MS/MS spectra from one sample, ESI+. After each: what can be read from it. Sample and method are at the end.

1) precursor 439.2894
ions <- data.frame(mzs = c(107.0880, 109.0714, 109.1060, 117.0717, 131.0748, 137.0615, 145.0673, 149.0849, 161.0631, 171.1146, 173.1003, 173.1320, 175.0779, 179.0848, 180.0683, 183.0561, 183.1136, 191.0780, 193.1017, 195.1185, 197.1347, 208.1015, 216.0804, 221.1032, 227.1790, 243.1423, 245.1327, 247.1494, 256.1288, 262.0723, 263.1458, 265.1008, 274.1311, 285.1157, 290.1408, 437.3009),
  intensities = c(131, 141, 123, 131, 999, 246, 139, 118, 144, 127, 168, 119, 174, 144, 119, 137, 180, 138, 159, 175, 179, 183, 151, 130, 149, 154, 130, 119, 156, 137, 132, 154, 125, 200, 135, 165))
Ion formula probably C21H43O9+. This ion alone may not settle the call. Some main peaks are unassigned, so the spectrum may be mixed. Retention 262 s.

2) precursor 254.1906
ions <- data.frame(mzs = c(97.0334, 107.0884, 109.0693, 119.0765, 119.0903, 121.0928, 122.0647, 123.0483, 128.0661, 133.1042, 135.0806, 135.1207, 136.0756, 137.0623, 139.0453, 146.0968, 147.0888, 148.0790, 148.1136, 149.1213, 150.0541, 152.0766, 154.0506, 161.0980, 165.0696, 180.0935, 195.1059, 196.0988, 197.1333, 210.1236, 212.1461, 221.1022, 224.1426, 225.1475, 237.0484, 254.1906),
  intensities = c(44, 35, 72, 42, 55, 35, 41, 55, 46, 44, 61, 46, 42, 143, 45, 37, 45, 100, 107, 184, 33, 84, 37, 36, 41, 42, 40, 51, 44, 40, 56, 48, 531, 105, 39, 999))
Ion formula C18H24N+; adduct and structure open. A better scan would help confirm this. Retention 260 s.

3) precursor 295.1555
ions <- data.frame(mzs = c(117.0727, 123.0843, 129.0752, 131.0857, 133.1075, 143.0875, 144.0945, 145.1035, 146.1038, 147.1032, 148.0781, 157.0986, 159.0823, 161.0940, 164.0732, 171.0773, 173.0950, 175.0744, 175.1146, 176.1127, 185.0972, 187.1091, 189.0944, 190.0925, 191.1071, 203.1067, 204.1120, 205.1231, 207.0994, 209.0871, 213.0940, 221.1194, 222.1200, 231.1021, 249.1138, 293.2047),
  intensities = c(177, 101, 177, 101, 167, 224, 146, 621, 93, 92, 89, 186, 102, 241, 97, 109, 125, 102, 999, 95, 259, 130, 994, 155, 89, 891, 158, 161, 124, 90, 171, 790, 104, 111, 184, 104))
Neutral losses: C2H6O to 249.1138. Low-mass fragments fit 131.0857 C10H11+. Retention 260 s.

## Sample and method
Source given for the study: animalia
MS platform: maXis
Preparation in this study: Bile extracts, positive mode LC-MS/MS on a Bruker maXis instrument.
Method: positive mode LC-MS/MS, maXis
Material: bile
Title: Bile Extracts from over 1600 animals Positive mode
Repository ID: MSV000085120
